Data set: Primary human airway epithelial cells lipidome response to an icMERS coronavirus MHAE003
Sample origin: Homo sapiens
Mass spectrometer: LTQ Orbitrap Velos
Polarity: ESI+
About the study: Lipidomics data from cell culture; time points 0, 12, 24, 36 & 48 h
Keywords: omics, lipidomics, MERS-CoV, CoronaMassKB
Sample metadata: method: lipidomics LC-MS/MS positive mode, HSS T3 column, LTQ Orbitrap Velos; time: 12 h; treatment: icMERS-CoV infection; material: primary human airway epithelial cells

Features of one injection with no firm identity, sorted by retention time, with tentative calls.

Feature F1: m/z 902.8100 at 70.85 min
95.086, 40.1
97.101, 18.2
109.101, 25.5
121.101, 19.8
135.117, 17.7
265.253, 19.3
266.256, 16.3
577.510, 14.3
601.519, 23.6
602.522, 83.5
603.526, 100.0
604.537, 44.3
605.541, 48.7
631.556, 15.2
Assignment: Best ion formula, uncertain: C57H108NO6+. Class: Glycerolipids. This scan alone may not settle the call.
Annotated peaks: m/z 95.086 C7H11+ | m/z 97.101 C7H13+ | m/z 109.101 C8H13+ | m/z 121.101 C9H13+ | m/z 135.117 C10H15+ | m/z 265.253 C18H33O+ | m/z 577.510 C36H67NO4+• | m/z 601.519 C39H69O4+ | m/z 603.526 C38H69NO4+• | m/z 605.541 C38H71NO4+• | m/z 631.556 C40H73NO4+•

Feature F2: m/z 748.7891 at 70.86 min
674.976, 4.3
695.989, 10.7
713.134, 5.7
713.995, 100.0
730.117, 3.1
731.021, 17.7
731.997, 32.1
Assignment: Best ion formula, uncertain: C50H102NO2+. This scan alone may not settle the call. Some main peaks are unassigned, so the spectrum may be mixed.

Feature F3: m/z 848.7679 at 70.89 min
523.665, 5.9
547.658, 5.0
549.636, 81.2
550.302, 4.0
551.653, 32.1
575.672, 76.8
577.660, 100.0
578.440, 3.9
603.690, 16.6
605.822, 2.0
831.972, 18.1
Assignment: Best ion formula, uncertain: C53H102NO6+.

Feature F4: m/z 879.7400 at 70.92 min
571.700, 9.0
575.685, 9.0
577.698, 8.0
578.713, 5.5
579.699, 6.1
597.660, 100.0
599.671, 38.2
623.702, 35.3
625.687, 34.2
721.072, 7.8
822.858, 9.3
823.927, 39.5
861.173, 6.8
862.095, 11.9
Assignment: The ion is C55H100NaO6+. This scan alone may not settle the call.

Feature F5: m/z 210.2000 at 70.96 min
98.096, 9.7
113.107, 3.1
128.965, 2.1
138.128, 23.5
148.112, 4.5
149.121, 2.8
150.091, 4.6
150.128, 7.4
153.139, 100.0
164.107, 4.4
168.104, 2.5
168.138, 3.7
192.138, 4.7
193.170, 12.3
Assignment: Formula: undetermined. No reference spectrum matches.

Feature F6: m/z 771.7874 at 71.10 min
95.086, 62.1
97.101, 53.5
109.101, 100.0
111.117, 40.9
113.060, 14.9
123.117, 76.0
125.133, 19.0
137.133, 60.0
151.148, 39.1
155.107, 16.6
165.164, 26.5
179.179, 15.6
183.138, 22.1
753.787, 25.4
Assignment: By mass alone: 165.164 C12H21+, 151.148 C11H19+, 137.133 C10H17+, 125.133 C9H17+, 123.117 C9H15+, 111.117 C8H15+, 109.101 C8H13+, 97.101 C7H13+, 95.086 C7H11+. Formula: undetermined. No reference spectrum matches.

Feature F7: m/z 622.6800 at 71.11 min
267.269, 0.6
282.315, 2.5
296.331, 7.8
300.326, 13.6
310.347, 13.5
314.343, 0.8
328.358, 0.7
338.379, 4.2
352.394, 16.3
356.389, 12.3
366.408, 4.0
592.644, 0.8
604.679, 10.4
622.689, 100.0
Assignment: Likely formula C42H87NO ([M+H]+, ion C42H88NO+).
Annotated peaks: m/z 282.315 C19H40N+ | m/z 296.331 C20H42N+ | m/z 300.326 C19H42NO+ | m/z 310.347 C21H44N+ | m/z 314.343 C20H44NO+ | m/z 328.358 C21H46NO+ | m/z 338.379 C23H48N+ | m/z 352.394 C24H50N+ | m/z 356.389 C23H50NO+ | m/z 366.408 C25H52N+ | m/z 604.679 C42H86N+ loss of H2O | m/z 622.689 C42H88NO+ precursor

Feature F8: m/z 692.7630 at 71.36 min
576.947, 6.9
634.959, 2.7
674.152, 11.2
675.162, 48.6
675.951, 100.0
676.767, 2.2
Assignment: Reads as inorganic or metal-containing ion. This scan alone may not settle the call.

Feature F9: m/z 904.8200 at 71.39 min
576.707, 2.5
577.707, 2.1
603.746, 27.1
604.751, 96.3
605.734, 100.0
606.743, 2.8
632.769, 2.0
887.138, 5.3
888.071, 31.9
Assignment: Best ion formula, uncertain: C57H108NO6+. What was isolated is the M+2 isotope of that ion.

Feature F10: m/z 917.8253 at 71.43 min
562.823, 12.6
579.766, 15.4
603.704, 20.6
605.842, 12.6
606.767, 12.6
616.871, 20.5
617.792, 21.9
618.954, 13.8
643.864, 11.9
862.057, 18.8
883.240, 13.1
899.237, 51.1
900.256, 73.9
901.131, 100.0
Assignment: Best ion formula, uncertain: C57H109N2O6+. Another ion of the same compound would help confirm this.

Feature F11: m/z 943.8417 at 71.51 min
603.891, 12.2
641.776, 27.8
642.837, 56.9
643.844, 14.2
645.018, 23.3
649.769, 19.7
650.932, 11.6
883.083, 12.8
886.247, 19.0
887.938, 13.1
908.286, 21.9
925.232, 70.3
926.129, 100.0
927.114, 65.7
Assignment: Best ion formula, uncertain: C59H111N2O6+. Another ion of the same compound would help confirm this.

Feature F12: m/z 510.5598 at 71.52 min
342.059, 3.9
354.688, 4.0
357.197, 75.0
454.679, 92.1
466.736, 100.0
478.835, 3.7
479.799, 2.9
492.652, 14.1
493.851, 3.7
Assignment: The ion is C34H72NO+. This scan alone may not settle the call.

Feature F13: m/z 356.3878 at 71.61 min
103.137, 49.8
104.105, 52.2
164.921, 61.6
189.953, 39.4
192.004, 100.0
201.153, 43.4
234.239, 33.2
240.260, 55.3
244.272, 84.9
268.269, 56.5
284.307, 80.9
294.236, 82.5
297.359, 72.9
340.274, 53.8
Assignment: Best ion formula, uncertain: C23H50NO+. This scan alone may not settle the call. Some main peaks are unassigned, so the spectrum may be mixed.

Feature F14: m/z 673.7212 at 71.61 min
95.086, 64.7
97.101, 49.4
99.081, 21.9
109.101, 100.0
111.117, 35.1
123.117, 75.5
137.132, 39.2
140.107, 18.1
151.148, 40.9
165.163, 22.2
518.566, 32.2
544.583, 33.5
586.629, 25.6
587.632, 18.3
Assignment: By mass alone: 165.163 C12H21+, 151.148 C11H19+, 137.132 C10H17+, 123.117 C9H15+, 111.117 C8H15+, 109.101 C8H13+, 97.101 C7H13+, 95.086 C7H11+. Formula: undetermined. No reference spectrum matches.

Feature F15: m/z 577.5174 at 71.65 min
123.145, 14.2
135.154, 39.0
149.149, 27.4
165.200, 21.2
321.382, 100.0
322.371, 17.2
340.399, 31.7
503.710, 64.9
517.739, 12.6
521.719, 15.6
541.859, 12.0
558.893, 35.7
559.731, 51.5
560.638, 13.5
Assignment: The ion is C37H69O4+. This scan alone may not settle the call.

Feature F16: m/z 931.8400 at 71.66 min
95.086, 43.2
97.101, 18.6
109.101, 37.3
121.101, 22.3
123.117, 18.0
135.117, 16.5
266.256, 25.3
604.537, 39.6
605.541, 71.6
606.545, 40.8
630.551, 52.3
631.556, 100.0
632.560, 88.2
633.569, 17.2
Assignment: Best ion formula, uncertain: C58H111N2O6+. Another ion of the same compound would help confirm this.
Annotated peaks: m/z 95.086 C7H11+ | m/z 97.101 C7H13+ | m/z 109.101 C8H13+ | m/z 121.101 C9H13+ | m/z 123.117 C9H15+ | m/z 135.117 C10H15+ | m/z 605.541 C38H71NO4+• | m/z 606.545 C38H72NO4+ | m/z 631.556 C40H73NO4+• | m/z 632.560 C40H74NO4+ | m/z 633.569 C40H75NO4+•

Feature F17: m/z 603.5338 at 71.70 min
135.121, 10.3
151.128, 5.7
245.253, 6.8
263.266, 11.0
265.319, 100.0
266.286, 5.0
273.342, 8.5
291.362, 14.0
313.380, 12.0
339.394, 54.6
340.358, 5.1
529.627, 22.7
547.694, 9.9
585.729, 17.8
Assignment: Best ion formula, uncertain: C39H71O4+.

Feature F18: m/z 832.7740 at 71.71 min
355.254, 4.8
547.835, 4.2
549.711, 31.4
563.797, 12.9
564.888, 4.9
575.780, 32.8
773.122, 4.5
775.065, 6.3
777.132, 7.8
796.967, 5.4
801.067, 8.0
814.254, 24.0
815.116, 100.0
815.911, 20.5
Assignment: Best ion formula, uncertain: C53H102NO5+. This scan alone may not settle the call.

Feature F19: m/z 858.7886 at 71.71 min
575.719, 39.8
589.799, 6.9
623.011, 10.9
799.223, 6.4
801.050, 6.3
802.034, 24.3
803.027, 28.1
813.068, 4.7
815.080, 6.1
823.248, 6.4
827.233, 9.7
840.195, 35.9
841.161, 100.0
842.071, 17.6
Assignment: Best ion formula, uncertain: C55H104NO5+. This scan alone may not settle the call.

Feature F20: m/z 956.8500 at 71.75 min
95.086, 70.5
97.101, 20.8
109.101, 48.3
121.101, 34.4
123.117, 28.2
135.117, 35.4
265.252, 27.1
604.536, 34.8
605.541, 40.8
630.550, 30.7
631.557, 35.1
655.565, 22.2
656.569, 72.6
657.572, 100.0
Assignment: Best ion formula, uncertain: C61H112NO6+. What was isolated is the M+2 isotope of that ion.

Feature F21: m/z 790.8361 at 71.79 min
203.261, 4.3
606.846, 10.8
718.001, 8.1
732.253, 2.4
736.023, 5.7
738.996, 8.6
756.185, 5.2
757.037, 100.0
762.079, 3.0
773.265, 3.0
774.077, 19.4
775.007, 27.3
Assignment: Best ion formula, uncertain: C53H108NO2+. This scan alone may not settle the call. Some main peaks are unassigned, so the spectrum may be mixed.

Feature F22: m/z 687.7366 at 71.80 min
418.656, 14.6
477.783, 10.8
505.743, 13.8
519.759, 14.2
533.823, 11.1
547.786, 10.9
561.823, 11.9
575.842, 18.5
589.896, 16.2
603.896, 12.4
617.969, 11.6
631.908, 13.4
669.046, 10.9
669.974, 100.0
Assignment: Reads as inorganic or metal-containing ion.

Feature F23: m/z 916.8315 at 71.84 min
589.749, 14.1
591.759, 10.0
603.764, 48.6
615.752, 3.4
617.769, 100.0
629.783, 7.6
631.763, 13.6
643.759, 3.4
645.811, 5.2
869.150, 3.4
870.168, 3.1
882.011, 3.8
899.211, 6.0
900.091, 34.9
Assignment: Best ion formula, uncertain: C58H110NO6+. This scan alone may not settle the call.

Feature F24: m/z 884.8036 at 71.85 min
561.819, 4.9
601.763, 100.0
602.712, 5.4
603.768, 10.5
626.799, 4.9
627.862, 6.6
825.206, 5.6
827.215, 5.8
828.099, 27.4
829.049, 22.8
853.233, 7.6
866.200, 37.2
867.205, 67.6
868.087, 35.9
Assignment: Best ion formula, uncertain: C57H106NO5+. This scan alone may not settle the call.

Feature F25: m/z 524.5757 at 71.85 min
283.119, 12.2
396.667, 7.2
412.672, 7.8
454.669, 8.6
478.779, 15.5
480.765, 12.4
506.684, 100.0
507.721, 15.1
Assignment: The ion is C35H74NO+. This scan alone may not settle the call.

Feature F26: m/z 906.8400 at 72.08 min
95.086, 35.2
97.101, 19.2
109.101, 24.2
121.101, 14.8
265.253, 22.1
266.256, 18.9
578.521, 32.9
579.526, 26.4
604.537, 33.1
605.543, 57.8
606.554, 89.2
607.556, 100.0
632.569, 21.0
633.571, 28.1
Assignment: The ion is C57H112NO6+. Class: Glycerolipids. This scan alone may not settle the call.
Annotated peaks: m/z 95.086 C7H11+ | m/z 97.101 C7H13+ | m/z 109.101 C8H13+ | m/z 121.101 C9H13+ | m/z 265.253 C18H33O+ | m/z 633.571 C40H75NO4+•

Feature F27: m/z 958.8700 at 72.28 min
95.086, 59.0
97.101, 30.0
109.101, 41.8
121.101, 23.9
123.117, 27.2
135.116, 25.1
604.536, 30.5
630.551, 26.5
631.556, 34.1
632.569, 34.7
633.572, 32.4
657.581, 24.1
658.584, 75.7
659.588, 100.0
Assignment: By mass alone: 135.116 C10H15+, 123.117 C9H15+, 121.101 C9H13+, 109.101 C8H13+, 97.101 C7H13+, 95.086 C7H11+. Formula: undetermined. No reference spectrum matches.

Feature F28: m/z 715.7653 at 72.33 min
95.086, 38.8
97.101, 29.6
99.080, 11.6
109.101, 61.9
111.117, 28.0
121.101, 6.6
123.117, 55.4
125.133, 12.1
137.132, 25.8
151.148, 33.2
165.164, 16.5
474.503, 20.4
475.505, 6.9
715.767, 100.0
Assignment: By mass alone: 165.164 C12H21+, 151.148 C11H19+, 137.132 C10H17+, 125.133 C9H17+, 123.117 C9H15+, 121.101 C9H13+, 111.117 C8H15+, 109.101 C8H13+, 97.101 C7H13+, 95.086 C7H11+. Formula candidates: C50H99O+ (88% of fragment height). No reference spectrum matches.

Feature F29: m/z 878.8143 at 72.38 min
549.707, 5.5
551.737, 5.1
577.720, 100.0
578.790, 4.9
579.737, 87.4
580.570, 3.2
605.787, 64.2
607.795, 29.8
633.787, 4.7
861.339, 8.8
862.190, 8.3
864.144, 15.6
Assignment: The ion is C55H108NO6+. This scan alone may not settle the call.
